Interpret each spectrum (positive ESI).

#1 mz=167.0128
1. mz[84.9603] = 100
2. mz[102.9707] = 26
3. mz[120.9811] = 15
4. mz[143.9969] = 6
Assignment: Likely inorganic or metal-containing ion. Confidence 0.80. Observed at 515 s.

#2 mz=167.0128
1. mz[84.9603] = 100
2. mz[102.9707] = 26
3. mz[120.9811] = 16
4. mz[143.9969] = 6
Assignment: Likely inorganic or metal-containing ion. Confidence 0.80. Observed at 557 s.

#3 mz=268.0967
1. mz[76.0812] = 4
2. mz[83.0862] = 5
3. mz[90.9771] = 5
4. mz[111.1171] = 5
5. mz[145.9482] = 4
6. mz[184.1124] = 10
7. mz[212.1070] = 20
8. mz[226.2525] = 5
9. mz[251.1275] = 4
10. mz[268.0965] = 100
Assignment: Ion formula C16H14NO3+; adduct and structure open. Observed at 572 s.

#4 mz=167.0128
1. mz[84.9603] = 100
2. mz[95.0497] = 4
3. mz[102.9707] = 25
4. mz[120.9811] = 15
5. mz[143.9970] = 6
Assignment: Likely inorganic or metal-containing ion. Confidence 0.80. Observed at 585 s.

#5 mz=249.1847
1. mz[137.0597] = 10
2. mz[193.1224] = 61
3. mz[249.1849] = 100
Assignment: Likely 3',5'-Bis(tert-butyl)-4'-hydroxyacetophenone, CC(=O)c1cc(C(C)(C)C)c(O)c(C(C)(C)C)c1 (C16H24O2, [M+H]+). Confidence 0.86. Observed at 618 s.
Fragment ions: 137.0597 = C8H9O2+; 193.1224 = C12H17O2+ (*c1cc(C(C)=O)cc(C(C)(C)C)c1O); 249.1849 = precursor
Candidates for C16H24O2 [M+H]+, with the chance of each: 3',5'-Bis(tert-butyl)-4'-hydroxyacetophenone, CC(=O)c1cc(C(C)(C)C)c(O)c(C(C)(C)C)c1 86%; 1-(3,5-dibutyl-4-hydroxyphenyl)ethanone, CCCCc1cc(C(C)=O)cc(CCCC)c1O 4%; not listed 10%

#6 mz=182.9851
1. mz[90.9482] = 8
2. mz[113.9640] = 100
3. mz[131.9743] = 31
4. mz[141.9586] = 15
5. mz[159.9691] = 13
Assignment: Likely inorganic or metal-containing ion. Confidence 0.80. Observed at 619 s.

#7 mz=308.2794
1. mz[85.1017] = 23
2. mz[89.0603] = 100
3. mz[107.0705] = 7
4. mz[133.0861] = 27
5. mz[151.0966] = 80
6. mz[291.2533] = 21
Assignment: Tentatively 2-[2-(2-decoxyethoxy)ethoxy]ethanol, CCCCCCCCCCOCCOCCOCCO or a related isomer (C16H34O4, [M+NH4]+). Class: Organooxygen compounds. Confidence 0.56. Observed at 621 s.
Fragment ions: 85.1017 = C6H13+; 107.0705 = C4H11O3+; 151.0966 = C6H15O4+; 291.2533 = C16H35O4+ loss of NH3
Candidates for C16H34O4 [M+NH4]+, with the chance of each: 2-[2-(2-decoxyethoxy)ethoxy]ethanol, CCCCCCCCCCOCCOCCOCCO 56%; 2-[2-[2-(8-methylnonoxy)ethoxy]ethoxy]ethanol, CC(C)CCCCCCCOCCOCCOCCO 11%; not listed 33%

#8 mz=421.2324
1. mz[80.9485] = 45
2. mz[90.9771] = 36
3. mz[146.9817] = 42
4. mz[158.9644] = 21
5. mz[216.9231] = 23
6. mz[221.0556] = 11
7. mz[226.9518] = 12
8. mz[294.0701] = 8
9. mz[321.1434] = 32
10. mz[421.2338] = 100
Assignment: Ion formula C18H39NaO7P+; adduct and structure open. Observed at 626 s.

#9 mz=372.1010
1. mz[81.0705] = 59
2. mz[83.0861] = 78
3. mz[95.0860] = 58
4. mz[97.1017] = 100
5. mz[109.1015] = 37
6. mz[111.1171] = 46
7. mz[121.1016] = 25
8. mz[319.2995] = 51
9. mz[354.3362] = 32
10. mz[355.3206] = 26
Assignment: Candidate ion formulas, none certain: C18H18N3O4S+ 0.53. The first would be C18H17N3O4S as [M+H]+. If C18H18N3O4S+: peaks explained: 121.1016 C9H13+, 109.1015 C8H13+, 95.0860 C7H11+, 83.0861 C6H11+, 81.0705 C6H9+. Observed at 629 s.

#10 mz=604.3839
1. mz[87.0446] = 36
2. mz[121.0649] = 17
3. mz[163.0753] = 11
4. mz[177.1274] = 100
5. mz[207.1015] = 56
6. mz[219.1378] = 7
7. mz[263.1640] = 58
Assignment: Likely Cc1cc(CCC(=O)OCCOCCOCCOC(=O)CCc2cc(C)c(O)c(C(C)(C)C)c2)cc(C(C)(C)C)c1O (C34H50O8, [M+NH4]+). Class: Benzene and substituted derivatives. Confidence 0.85. Observed at 637 s.
Fragment ions: 87.0446 = C4H7O2+; 121.0649 = C8H9O+; 163.0753 = C10H11O2+; 177.1274 = C12H17O+ (*Cc1cc(C)c(O)c(C(C)(C)C)c1); 207.1015 = C12H15O3+; 219.1378 = C14H19O2+ (*C(=O)CCc1cc(C)c(O)c(C(C)(C)C)c1)
Candidates for C34H50O8 [M+NH4]+, with the chance of each: Cc1cc(CCC(=O)OCCOCCOCCOC(=O)CCc2cc(C)c(O)c(C(C)(C)C)c2)cc(C(C)(C)C)c1O 85%; not listed 15%

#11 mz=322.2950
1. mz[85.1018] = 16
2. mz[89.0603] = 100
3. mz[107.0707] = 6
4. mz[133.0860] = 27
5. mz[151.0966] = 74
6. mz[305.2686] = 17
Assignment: Tentatively 2-[2-(2-undecoxyethoxy)ethoxy]ethanol, CCCCCCCCCCCOCCOCCOCCO or a related isomer (C17H36O4, [M+NH4]+). Class: Organooxygen compounds. Confidence 0.69. Observed at 639 s.
Fragment ions: 85.1018 = C6H13+; 107.0707 = C4H11O3+; 151.0966 = C6H15O4+; 305.2686 = C17H37O4+ loss of NH3
Candidates for C17H36O4 [M+NH4]+, with the chance of each: 2-[2-(2-undecoxyethoxy)ethoxy]ethanol, CCCCCCCCCCCOCCOCCOCCO 69%; 2-[2-[2-(9-methyldecoxy)ethoxy]ethoxy]ethanol, CC(C)CCCCCCCCOCCOCCOCCO 7%; not listed 24%

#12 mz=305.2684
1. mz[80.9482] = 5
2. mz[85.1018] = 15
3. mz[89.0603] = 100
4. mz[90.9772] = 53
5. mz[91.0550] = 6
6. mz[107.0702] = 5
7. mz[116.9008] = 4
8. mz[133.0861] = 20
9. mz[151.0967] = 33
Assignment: Tentatively 2-[2-(2-undecoxyethoxy)ethoxy]ethanol, CCCCCCCCCCCOCCOCCOCCO or a related isomer (C17H36O4, [M+H]+). Confidence 0.52. Observed at 639 s.
Fragment ions: 85.1018 = C6H13+; 91.0550 = C7H7+; 107.0702 = C4H11O3+; 151.0967 = C6H15O4+
Candidates for C17H36O4 [M+H]+, with the chance of each: 2-[2-(2-undecoxyethoxy)ethoxy]ethanol, CCCCCCCCCCCOCCOCCOCCO 37%; 2-[2-[2-(8-methyldecoxy)ethoxy]ethoxy]ethanol, CCC(C)CCCCCCCOCCOCCOCCO 4%; 2-[2-[2-(2-methyldecoxy)ethoxy]ethoxy]ethanol, CCCCCCCCC(C)COCCOCCOCCO 3%; not listed 56%

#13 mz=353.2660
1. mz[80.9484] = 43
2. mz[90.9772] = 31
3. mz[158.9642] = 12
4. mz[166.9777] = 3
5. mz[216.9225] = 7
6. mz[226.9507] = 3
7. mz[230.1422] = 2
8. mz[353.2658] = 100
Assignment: Ion formula C19H38NaO4+; adduct and structure open. This ion alone may not settle the call. Observed at 640 s.

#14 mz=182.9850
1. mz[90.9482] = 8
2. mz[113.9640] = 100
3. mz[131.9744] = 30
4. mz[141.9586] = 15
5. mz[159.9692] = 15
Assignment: Likely inorganic or metal-containing ion. Confidence 0.80. Observed at 641 s.

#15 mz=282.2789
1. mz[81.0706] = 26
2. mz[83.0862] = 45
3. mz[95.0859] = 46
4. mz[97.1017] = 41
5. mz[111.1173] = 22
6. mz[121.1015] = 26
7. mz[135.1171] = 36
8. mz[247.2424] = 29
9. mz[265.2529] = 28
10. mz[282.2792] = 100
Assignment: A weak lead: FA 18:1 amide, C18H35NO, [M+H]+. Confidence 0.52. Observed at 646 s.
Fragment ions: 81.0706 = C6H9+; 83.0862 = C6H11+; 95.0859 = C7H11+; 97.1017 = C7H13+; 111.1173 = C8H15+; 121.1015 = C9H13+; 135.1171 = C10H15+; 247.2424 = C18H31+ loss of H2O + NH3; 265.2529 = C18H33O+ loss of NH3; 282.2792 = precursor

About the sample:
Acquired on: Q Exactive
Run type: blank
Data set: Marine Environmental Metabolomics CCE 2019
